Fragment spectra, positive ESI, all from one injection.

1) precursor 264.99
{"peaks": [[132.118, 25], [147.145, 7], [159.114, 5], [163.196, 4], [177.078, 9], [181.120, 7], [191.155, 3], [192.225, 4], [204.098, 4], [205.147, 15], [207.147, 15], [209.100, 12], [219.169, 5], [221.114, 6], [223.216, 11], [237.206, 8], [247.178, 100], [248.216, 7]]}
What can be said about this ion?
Reads as inorganic or metal-containing ion. This scan alone may not settle the call. Elutes at 84.9 min.

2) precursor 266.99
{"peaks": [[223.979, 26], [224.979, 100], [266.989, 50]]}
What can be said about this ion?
Reads as inorganic or metal-containing ion. Elutes at 84.8 min.

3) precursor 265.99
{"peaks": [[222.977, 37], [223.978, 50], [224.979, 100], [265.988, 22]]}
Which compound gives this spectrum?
Reads as inorganic or metal-containing ion. Elutes at 80.7 min.

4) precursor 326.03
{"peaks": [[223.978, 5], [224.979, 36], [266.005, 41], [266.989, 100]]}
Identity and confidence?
Reads as metal adduct ion. Elutes at 84.2 min.

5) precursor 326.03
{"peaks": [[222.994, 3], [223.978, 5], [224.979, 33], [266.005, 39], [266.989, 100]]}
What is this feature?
Reads as metal adduct ion. Elutes at 81.1 min.

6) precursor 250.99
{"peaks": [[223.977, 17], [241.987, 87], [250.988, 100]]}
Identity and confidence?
Reads as inorganic or metal-containing ion. Elutes at 81.2 min.

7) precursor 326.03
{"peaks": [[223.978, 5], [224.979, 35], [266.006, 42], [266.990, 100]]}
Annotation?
Reads as metal adduct ion. Elutes at 82.1 min.

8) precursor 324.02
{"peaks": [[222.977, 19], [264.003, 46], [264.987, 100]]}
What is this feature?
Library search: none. Formula: undetermined. Elutes at 83.5 min.

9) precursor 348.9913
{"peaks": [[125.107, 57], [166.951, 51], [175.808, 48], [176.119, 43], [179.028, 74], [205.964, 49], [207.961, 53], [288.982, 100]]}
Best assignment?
Reads as inorganic or metal-containing ion. Elutes at 82.2 min.

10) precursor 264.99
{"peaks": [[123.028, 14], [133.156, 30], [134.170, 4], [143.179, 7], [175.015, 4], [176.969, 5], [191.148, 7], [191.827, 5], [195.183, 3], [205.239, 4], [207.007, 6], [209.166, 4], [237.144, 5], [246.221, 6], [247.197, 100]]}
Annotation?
Reads as inorganic or metal-containing ion. This scan alone may not settle the call. Elutes at 82.8 min.

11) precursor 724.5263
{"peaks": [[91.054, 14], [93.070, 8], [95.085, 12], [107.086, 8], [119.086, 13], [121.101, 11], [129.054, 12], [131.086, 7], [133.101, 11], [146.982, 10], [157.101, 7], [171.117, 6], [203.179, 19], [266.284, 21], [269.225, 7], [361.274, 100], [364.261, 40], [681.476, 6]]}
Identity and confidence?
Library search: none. Formula: undetermined. By mass alone: 171.117 C13H15+, 157.101 C12H13+, 133.101 C10H13+, 131.086 C10H11+, 121.101 C9H13+, 119.086 C9H11+, 107.086 C8H11+, 95.085 C7H11+, 93.070 C7H9+, 91.054 C7H7+. Elutes at 81.8 min.

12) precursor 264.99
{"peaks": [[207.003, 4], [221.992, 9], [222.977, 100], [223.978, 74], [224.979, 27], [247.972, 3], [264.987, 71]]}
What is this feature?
Reads as inorganic or metal-containing ion. Elutes at 81.7 min.

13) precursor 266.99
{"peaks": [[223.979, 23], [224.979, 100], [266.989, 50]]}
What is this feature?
Reads as inorganic or metal-containing ion. Elutes at 81.7 min.

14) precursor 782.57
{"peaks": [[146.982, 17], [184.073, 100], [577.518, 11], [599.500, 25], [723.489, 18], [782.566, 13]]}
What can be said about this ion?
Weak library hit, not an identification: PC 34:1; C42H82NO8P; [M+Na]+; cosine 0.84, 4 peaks. Formula: undetermined. Elutes at 82.9 min.

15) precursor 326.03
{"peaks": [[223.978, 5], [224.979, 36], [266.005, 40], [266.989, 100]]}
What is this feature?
Reads as metal adduct ion. Elutes at 85.3 min.

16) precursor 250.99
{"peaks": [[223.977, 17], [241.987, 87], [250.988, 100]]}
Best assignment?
Reads as inorganic or metal-containing ion. Elutes at 83.2 min.

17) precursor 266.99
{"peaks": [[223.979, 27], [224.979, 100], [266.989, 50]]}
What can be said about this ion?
Reads as inorganic or metal-containing ion. Elutes at 82.7 min.

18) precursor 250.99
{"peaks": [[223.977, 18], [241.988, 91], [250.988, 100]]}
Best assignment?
Reads as inorganic or metal-containing ion. Elutes at 82.2 min.

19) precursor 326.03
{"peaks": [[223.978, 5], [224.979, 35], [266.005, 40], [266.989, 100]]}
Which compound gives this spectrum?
Reads as metal adduct ion. Elutes at 83.2 min.

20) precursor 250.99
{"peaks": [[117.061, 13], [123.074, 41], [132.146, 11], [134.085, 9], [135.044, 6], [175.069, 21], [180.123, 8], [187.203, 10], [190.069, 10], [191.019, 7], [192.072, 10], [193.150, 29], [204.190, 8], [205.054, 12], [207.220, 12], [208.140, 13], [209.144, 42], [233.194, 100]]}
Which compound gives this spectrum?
Reads as inorganic or metal-containing ion. This scan alone may not settle the call. Elutes at 84.3 min.

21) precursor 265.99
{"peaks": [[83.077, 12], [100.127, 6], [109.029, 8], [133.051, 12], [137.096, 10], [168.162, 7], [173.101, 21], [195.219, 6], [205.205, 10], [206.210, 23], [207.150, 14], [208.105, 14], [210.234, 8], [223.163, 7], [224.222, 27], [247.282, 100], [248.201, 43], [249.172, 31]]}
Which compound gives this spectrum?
Reads as inorganic or metal-containing ion. This scan alone may not settle the call. Elutes at 83.8 min.

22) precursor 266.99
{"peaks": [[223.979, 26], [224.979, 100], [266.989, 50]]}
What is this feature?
Reads as inorganic or metal-containing ion. Elutes at 83.8 min.

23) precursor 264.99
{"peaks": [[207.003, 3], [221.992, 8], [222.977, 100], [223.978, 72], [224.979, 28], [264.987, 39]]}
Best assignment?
Reads as inorganic or metal-containing ion. Elutes at 80.7 min.

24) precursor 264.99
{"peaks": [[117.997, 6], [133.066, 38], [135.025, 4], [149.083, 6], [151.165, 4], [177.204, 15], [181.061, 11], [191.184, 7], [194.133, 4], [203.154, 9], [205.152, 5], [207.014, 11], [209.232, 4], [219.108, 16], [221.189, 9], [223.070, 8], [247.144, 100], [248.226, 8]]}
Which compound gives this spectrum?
Reads as inorganic or metal-containing ion. This scan alone may not settle the call. Elutes at 83.8 min.

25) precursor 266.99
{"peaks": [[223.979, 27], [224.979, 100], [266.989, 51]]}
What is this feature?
Reads as inorganic or metal-containing ion. Elutes at 80.6 min.

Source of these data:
Species: Papio anubis
Mass spectrometer: LTQ Orbitrap Velos (Thermo Scientific)
Material: fetal cardiac tissue
Project: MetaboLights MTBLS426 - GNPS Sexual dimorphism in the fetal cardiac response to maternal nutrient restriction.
Keywords: Papio anubis
